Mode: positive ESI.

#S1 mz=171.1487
55.0548 ... 7 C4H7+; 72.0447 ... 31 C3H6NO+ (C6H13N lost); 72.0811 ... 7 C4H10N+ (C5H9NO lost); 83.0857 ... 11 C6H11+ (C3H8N2O lost); 88.9527 ... 10; 89.0710 ... 43 C3H9N2O+ (C6H10 lost); 100.1121 ... 85 C6H14N+ (C3H5NO lost); 101.1154 ... 6; 113.1073 ... 12 C6H13N2+ (C3H6O lost); 130.0611 ... 100; 142.1465 ... 51; 143.1500 ... 7; 148.9770 ... 9; 171.1492 ... 60 C9H19N2O+ (precursor)
Call: C9H19N2O+; most likely C9H18N2O as [M+H]+. No structure assigned. (p = 0.82). tR 4.9 min.
Candidates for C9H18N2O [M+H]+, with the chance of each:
2-amino-N-cyclohexylpropanamide, CC(N)C(=O)NC1CCCCC1: 0.25
1-Cyclohexyl-3-ethylurea, CCNC(=O)NC1CCCCC1: 0.12
none of these: 0.63

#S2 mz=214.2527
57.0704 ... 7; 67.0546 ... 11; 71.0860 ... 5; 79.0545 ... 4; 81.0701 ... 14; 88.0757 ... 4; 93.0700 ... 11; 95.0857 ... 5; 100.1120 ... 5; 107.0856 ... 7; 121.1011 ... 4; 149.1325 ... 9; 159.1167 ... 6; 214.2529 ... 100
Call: Ion formula C14H32N+; adduct and structure open. tR 4.9 min.

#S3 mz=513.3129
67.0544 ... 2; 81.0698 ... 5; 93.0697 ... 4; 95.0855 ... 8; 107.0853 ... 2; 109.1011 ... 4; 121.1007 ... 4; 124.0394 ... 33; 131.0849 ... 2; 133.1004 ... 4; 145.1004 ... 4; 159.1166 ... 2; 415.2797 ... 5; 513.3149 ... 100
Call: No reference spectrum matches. No formula scored well. Low-mass fragments fit 159.1166 C12H15+, 133.1004 C10H13+, 131.0849 C10H11+, 121.1007 C9H13+, 109.1011 C8H13+, 107.0853 C8H11+, 95.0855 C7H11+, 93.0697 C7H9+, 81.0698 C6H9+, 67.0544 C5H7+. tR 4.9 min.

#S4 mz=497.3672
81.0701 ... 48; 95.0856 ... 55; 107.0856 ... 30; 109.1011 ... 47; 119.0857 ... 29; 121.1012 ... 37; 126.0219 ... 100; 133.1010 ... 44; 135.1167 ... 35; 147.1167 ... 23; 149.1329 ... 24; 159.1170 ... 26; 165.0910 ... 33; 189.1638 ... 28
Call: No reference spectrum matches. No formula scored well. Low-mass fragments fit 159.1170 C12H15+, 149.1329 C11H17+, 147.1167 C11H15+, 135.1167 C10H15+, 133.1010 C10H13+, 121.1012 C9H13+, 119.0857 C9H11+, 109.1011 C8H13+, 107.0856 C8H11+, 95.0856 C7H11+, 81.0701 C6H9+. tR 4.9 min.

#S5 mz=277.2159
79.0545 ... 23 C6H7+; 81.0700 ... 34 C6H9+; 93.0700 ... 50 C7H9+; 95.0856 ... 34 C7H11+; 107.0856 ... 34 C8H11+; 109.1012 ... 23 C8H13+; 121.1012 ... 38 C9H13+; 135.1168 ... 33 C10H15+; 202.0321 ... 100; 216.0479 ... 33; 216.1273 ... 27; 225.1325 ... 83; 234.1378 ... 40; 277.2157 ... 72 C18H29O2+ (precursor)
Call: Ion formula C18H29O2+; adduct and structure open. (p = 1.00). tR 4.9 min.

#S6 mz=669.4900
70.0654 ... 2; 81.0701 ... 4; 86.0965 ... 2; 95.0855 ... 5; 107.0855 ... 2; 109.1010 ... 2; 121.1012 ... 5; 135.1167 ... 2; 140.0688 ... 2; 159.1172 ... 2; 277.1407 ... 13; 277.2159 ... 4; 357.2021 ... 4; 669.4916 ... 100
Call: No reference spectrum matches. No formula scored well. Low-mass fragments fit 159.1172 C12H15+, 135.1167 C10H15+, 121.1012 C9H13+, 109.1010 C8H13+, 107.0855 C8H11+, 95.0855 C7H11+, 86.0965 C5H12N+, 81.0701 C6H9+, 70.0654 C4H8N+. Often a marker: 86.0965 (leucine or isoleucine immonium), 70.0654 (proline immonium); isomers are possible. tR 4.9 min.

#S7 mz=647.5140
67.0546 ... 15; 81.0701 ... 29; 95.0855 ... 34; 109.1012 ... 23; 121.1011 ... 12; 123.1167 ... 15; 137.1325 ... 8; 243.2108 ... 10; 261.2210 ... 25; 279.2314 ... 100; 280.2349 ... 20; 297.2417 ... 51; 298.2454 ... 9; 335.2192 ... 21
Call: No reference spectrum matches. No formula scored well. Low-mass fragments fit 137.1325 C10H17+, 123.1167 C9H15+, 121.1011 C9H13+, 109.1012 C8H13+, 95.0855 C7H11+, 81.0701 C6H9+, 67.0546 C5H7+. tR 4.9 min.

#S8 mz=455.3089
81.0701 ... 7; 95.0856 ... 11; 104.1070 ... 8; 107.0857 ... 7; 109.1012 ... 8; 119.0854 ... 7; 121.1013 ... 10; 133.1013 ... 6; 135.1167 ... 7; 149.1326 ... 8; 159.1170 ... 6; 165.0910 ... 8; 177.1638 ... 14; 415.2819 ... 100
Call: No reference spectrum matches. No formula scored well. Low-mass fragments fit 159.1170 C12H15+, 149.1326 C11H17+, 135.1167 C10H15+, 133.1013 C10H13+, 121.1013 C9H13+, 119.0854 C9H11+, 109.1012 C8H13+, 107.0857 C8H11+, 104.1070 C5H14NO+, 95.0856 C7H11+, 81.0701 C6H9+. tR 4.9 min.

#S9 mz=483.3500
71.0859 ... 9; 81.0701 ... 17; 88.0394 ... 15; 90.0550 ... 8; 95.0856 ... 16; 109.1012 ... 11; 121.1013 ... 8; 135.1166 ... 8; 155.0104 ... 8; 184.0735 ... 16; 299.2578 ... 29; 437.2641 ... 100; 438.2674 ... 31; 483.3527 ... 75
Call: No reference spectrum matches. No formula scored well. Low-mass fragments fit 135.1166 C10H15+, 121.1013 C9H13+, 109.1012 C8H13+, 95.0856 C7H11+, 90.0550 C3H8NO2+, 88.0394 C3H6NO2+, 81.0701 C6H9+, 71.0859 C5H11+. tR 5.0 min.

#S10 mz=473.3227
80.9480 ... 100; 81.0701 ... 15 C6H9+; 95.0856 ... 27 C7H11+; 107.0856 ... 17 C8H11+; 109.1012 ... 18 C8H13+; 119.0856 ... 14 C9H11+; 121.1012 ... 30 C9H13+; 133.1011 ... 17 C10H13+; 149.1325 ... 21 C11H17+; 173.1326 ... 19 C13H17+; 175.1479 ... 14 C13H19+; 177.1638 ... 50 C13H21+; 189.1637 ... 18 C14H21+; 409.3101 ... 23 C28H41O2+ (CH2O2 + H2O lost)
Call: C29H45O5+; most likely C29H44O5 as [M+H]+. No structure assigned. Class: Prenol lipids. (p = 0.96). tR 5.0 min.

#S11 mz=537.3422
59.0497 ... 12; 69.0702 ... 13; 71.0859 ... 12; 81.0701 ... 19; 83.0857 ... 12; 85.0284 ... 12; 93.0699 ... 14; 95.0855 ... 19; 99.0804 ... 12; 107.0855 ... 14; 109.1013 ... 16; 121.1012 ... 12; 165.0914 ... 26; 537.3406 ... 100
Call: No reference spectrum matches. No formula scored well. Low-mass fragments fit 121.1012 C9H13+, 109.1013 C8H13+, 107.0855 C8H11+, 95.0855 C7H11+, 93.0699 C7H9+, 85.0284 C4H5O2+, 83.0857 C6H11+, 81.0701 C6H9+, 71.0859 C5H11+, 69.0702 C5H9+, 59.0497 C3H7O+. tR 5.0 min.

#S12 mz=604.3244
67.0546 ... 2; 71.0858 ... 2; 81.0702 ... 4; 93.0700 ... 2; 95.0856 ... 3; 107.0854 ... 2; 109.1011 ... 3; 214.0476 ... 100 C10H9NNaO3+; 215.0506 ... 8; 413.2663 ... 20; 414.2711 ... 6; 604.3246 ... 28 C34H47NNaO7+ (precursor)
Call: C34H47NNaO7+; most likely C34H47NO7 as [M+Na]+. No structure assigned. A better scan would help confirm this. (p = 0.78). tR 5.0 min.
Candidates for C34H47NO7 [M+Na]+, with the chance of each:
CC(CCC(=O)O)C1CCC2C3C(O)CC4CC(OC(=O)CC5C(=O)Nc6ccccc65)CCC4(C)C3CC(O)C12C (in silico): 0.14
none of these: 0.86

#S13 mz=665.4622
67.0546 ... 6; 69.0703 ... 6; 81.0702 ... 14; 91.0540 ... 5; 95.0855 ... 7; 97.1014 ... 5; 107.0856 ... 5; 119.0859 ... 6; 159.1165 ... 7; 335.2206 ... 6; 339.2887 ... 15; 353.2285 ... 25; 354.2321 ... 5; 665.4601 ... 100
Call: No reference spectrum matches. No formula scored well. Low-mass fragments fit 159.1165 C12H15+, 119.0859 C9H11+, 107.0856 C8H11+, 97.1014 C7H13+, 95.0855 C7H11+, 91.0540 C7H7+, 81.0702 C6H9+, 69.0703 C5H9+, 67.0546 C5H7+. Often a marker: 91.0540 (benzyl or tropylium); isomers are possible. tR 5.1 min.

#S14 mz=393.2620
69.0702 ... 6 C5H9+; 71.0859 ... 9 C5H11+; 81.0701 ... 9 C6H9+; 85.0285 ... 11 C4H5O2+; 95.0855 ... 10 C7H11+; 115.0368 ... 16 C3H8NaO3+; 121.1011 ... 3 C9H13+; 133.1008 ... 3 C10H13+; 149.0234 ... 18; 150.0268 ... 12; 159.1174 ... 4 C12H15+; 301.2119 ... 3 C18H30NaO2+ (C3H8O3 lost); 335.2199 ... 4; 393.2611 ... 100 C21H38NaO5+ (precursor)
Call: C21H38NaO5+; most likely C21H38O5 as [M+Na]+. No structure assigned. (p = 0.90). tR 5.1 min.

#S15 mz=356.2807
81.0700 ... 20 C6H9+; 93.0700 ... 15 C7H9+; 95.0855 ... 29 C7H11+; 107.0857 ... 14 C8H11+; 109.1009 ... 18 C8H13+; 121.1013 ... 16 C9H13+; 133.1014 ... 13 C10H13+; 147.1169 ... 13 C11H15+; 179.0339 ... 100; 180.0374 ... 17; 197.0437 ... 21; 299.0910 ... 14; 301.1068 ... 12; 356.2830 ... 15 C20H38NO4+ (precursor)
Call: Best ion formula, uncertain: C20H38NO4+. (p = 0.59). tR 5.1 min.

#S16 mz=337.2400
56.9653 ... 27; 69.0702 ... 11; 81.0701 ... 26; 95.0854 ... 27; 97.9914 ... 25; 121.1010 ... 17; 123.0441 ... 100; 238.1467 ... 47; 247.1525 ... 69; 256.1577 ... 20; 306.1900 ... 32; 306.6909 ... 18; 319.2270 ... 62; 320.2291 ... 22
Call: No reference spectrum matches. No formula scored well. Low-mass fragments fit 121.1010 C9H13+, 95.0854 C7H11+, 81.0701 C6H9+, 69.0702 C5H9+. tR 5.1 min.

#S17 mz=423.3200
81.0700 ... 51 C6H9+; 85.0285 ... 100 C4H5O2+; 95.0856 ... 79 C7H11+; 107.0855 ... 35 C8H11+; 109.1012 ... 49 C8H13+; 119.0856 ... 27 C9H11+; 121.1013 ... 32 C9H13+; 124.0392 ... 47 C6H6NO2+; 133.1009 ... 28 C10H13+; 145.1011 ... 40 C11H13+; 173.1327 ... 27 C13H17+; 177.1637 ... 27 C13H21+; 201.1634 ... 28 C15H21+; 423.3197 ... 36 C24H43N2O4+ (precursor)
Call: Best ion formula, uncertain: C24H43N2O4+. This spectrum alone may not be enough to confirm it. (p = 0.52). tR 5.1 min.

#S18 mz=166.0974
59.0609 ... 2; 83.0606 ... 7 C4H7N2+ (C4H5NO lost); 84.0446 ... 4; 84.9598 ... 50; 85.0398 ... 2; 102.9703 ... 8; 120.9809 ... 3; 124.0870 ... 100 C6H10N3+ (C2H2O lost); 125.0709 ... 9 C6H9N2O+ (C2H3N lost); 125.0822 ... 7; 125.0905 ... 6; 143.9969 ... 3; 148.0869 ... 6 C8H10N3+ (H2O lost); 166.0975 ... 37 C8H12N3O+ (precursor)
Call: C8H12N3O+; most likely C8H11N3O as [M+H]+. No structure assigned. (p = 0.87). tR 5.1 min.
Candidates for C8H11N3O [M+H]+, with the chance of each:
N-(2,4-diaminophenyl)acetamide, CC(=O)Nc1ccc(N)cc1N: 0.08
CC(=O)Nc1cnc(C)nc1C (in silico): 0.05
N-(2,5-dimethylpyrimidin-4-yl)acetamide, CC(=O)Nc1nc(C)ncc1C (in silico): 0.03
none of these: 0.84

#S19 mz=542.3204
59.0497 ... 20 C3H7O+; 67.0547 ... 6 C5H7+; 81.0702 ... 8 C6H9+; 86.0965 ... 18 C5H12N+; 93.0699 ... 6 C7H9+; 95.0857 ... 9 C7H11+; 104.1071 ... 100 C5H14NO+; 109.1013 ... 6 C8H13+; 121.1011 ... 7 C9H13+; 131.0705 ... 8 C6H11O3+; 146.9818 ... 20 C2H5NaO4P+; 483.2478 ... 40 C23H41NaO7P+ (C3H9N lost); 484.2531 ... 10; 542.3192 ... 11 C26H50NNaO7P+ (precursor)
Call: C26H50NNaO7P+; most likely C26H50NO7P as [M+Na]+. No structure assigned. Class: Glycerophospholipids. (p = 0.92). tR 5.1 min.

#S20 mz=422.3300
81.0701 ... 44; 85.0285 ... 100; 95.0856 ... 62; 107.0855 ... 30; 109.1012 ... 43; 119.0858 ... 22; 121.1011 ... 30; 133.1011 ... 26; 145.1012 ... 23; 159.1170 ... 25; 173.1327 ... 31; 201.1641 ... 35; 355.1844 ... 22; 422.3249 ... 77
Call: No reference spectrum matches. Ranked ion formulas (unconfirmed): C22H48NO4S+ (96% of fragment height). Low-mass fragments fit 173.1327 C13H17+, 159.1170 C12H15+, 145.1012 C11H13+, 133.1011 C10H13+, 121.1011 C9H13+, 119.0858 C9H11+, 109.1012 C8H13+, 107.0855 C8H11+, 95.0856 C7H11+, 85.0285 C4H5O2+, 81.0701 C6H9+. tR 5.1 min.

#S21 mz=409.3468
81.0700 ... 72 C6H9+; 95.0855 ... 100 C7H11+; 98.9843 ... 57; 107.0855 ... 53 C8H11+; 109.1013 ... 54 C8H13+; 112.9998 ... 61; 119.0855 ... 57 C9H11+; 121.1011 ... 65 C9H13+; 123.1170 ... 51 C9H15+; 133.1012 ... 50 C10H13+; 159.1167 ... 49 C12H15+; 169.0260 ... 88; 170.1175 ... 85; 177.1639 ... 52 C13H21+
Call: Ion formula C29H45O+; adduct and structure open. A better scan would help confirm this. (p = 0.97). tR 5.1 min.

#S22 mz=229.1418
57.0704 ... 30 C4H9+; 71.0860 ... 4 C5H11+; 99.0077 ... 100 C4H3O3+; 100.0112 ... 4; 117.0183 ... 31 C4H5O4+; 148.0874 ... 5; 163.9659 ... 5; 189.1141 ... 5; 211.1271 ... 5; 229.1433 ... 5 C12H21O4+ (precursor)
Call: C12H21O4+; most likely C12H20O4 as [M+H]+. No structure assigned. Class: Fatty Acyls. (p = 0.86). tR 5.1 min.
Candidates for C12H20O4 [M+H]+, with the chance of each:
Dibutyl maleate, CCCCOC(=O)C=CC(=O)OCCCC: 0.23
1-O-butyl 4-O-tert-butyl (E)-but-2-enedioate, CCCCOC(=O)C=CC(=O)OC(C)(C)C: 0.11
none of these: 0.66

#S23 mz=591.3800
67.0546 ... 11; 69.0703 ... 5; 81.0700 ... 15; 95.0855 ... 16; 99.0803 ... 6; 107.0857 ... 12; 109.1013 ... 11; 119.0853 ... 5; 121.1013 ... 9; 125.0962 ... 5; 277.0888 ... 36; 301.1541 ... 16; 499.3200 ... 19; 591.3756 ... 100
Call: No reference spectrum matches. No formula scored well. Low-mass fragments fit 121.1013 C9H13+, 119.0853 C9H11+, 109.1013 C8H13+, 107.0857 C8H11+, 95.0855 C7H11+, 81.0700 C6H9+, 69.0703 C5H9+, 67.0546 C5H7+. tR 5.1 min.

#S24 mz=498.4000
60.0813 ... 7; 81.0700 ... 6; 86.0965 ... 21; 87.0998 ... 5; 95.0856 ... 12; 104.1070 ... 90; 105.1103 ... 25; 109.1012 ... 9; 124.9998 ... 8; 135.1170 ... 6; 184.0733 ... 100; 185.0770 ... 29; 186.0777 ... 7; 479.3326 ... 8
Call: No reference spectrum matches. No formula scored well. Low-mass fragments fit 135.1170 C10H15+, 109.1012 C8H13+, 104.1070 C5H14NO+, 95.0856 C7H11+, 86.0965 C5H12N+, 81.0700 C6H9+, 60.0813 C3H10N+. Often a marker: 104.1070 (choline); isomers are possible. tR 5.2 min.

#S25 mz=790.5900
57.0340 ... 6 C3H5O+; 59.0496 ... 100 C3H7O+; 60.0530 ... 2; 99.0804 ... 2; 101.0961 ... 2; 115.0756 ... 5 C6H11O2+; 117.0910 ... 39 C6H13O2+; 118.0946 ... 2; 175.1330 ... 14 C9H19O3+; 233.1748 ... 4 C12H25O4+; 447.3481 ... 2
Call: [M+NH4]+ of C39H80O14, probably CC(O)COC(C)COC(C)COC(C)COC(C)COC(C)COC(C)COC(C)COC(C)COC(C)COC(C)COC(C)COC(C)CO. Class: Organooxygen compounds. (p = 0.77). tR 5.2 min.
Candidates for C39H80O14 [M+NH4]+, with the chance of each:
CC(O)COC(C)COC(C)COC(C)COC(C)COC(C)COC(C)COC(C)COC(C)COC(C)COC(C)COC(C)COC(C)CO: 0.77
none of these: 0.23

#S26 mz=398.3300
60.0813 ... 14 C3H10N+; 81.0700 ... 7 C6H9+; 85.0285 ... 100 C4H5O2+; 95.0857 ... 9 C7H11+; 109.1012 ... 6 C8H13+; 121.1010 ... 5 C9H13+; 135.1169 ... 5 C10H15+; 149.1325 ... 6 C11H17+; 163.1481 ... 7 C12H19+; 296.2939 ... 7 C19H38NO+; 379.3145 ... 22; 380.3170 ... 9; 381.3153 ... 7; 398.3267 ... 46 C23H44NO4+ (precursor)
Call: Best ion formula, uncertain: C23H44NO4+. (p = 0.80). tR 5.2 min.

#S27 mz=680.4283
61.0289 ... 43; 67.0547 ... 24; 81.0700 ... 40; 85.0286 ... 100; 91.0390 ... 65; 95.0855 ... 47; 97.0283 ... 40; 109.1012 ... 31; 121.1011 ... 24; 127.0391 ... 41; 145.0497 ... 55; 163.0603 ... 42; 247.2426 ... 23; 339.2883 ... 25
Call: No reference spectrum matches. Ranked ion formulas (unconfirmed): C37H63NO8P+ (100% of fragment height). Low-mass fragments fit 121.1011 C9H13+, 109.1012 C8H13+, 95.0855 C7H11+, 91.0390 C3H7O3+, 85.0286 C4H5O2+, 81.0700 C6H9+, 67.0547 C5H7+, 61.0289 C2H5O2+. tR 5.2 min.

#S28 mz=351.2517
57.0704 ... 3 C4H9+; 67.0546 ... 3 C5H7+; 69.0702 ... 3; 81.0699 ... 4 C6H9+; 95.0857 ... 3 C7H11+; 111.0439 ... 4 C6H7O2+; 123.0441 ... 81 C7H7O2+; 124.0472 ... 5; 149.0601 ... 3 C9H9O2+; 163.0759 ... 3; 305.2464 ... 4 C20H33O2+ (CH2O2 lost); 333.2422 ... 40 C21H33O3+ (H2O lost); 334.2453 ... 12; 351.2508 ... 100 C21H35O4+ (precursor)
Call: Best ion formula, uncertain: C21H35O4+. A better scan would help confirm this. (p = 0.88). tR 5.2 min.

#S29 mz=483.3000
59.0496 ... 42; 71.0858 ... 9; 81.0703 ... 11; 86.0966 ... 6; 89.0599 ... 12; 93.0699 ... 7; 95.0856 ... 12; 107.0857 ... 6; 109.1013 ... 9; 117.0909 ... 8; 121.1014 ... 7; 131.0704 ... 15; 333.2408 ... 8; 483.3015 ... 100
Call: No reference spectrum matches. No formula scored well. Low-mass fragments fit 121.1014 C9H13+, 109.1013 C8H13+, 107.0857 C8H11+, 95.0856 C7H11+, 93.0699 C7H9+, 89.0599 C4H9O2+, 86.0966 C5H12N+, 81.0703 C6H9+, 71.0858 C5H11+, 59.0496 C3H7O+. Often a marker: 89.0599 (polyethylene glycol unit); isomers are possible. tR 5.2 min.

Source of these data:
Sample origin: Mus musculus
Instrument: Q Exactive
Preparation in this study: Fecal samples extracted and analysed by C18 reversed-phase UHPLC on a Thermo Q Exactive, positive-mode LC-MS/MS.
Treatment: sleep disruption
Method: C18 RP UHPLC, Q Exactive, positive mode
Time: day 2 of sleep disruption
Medium: regular chow diet
Latitude and longitude as deposited: 42.06 N, 87.67 W
Strain: C57BL/6N
Material: feces
Study: ONR MouseStudy
Accession: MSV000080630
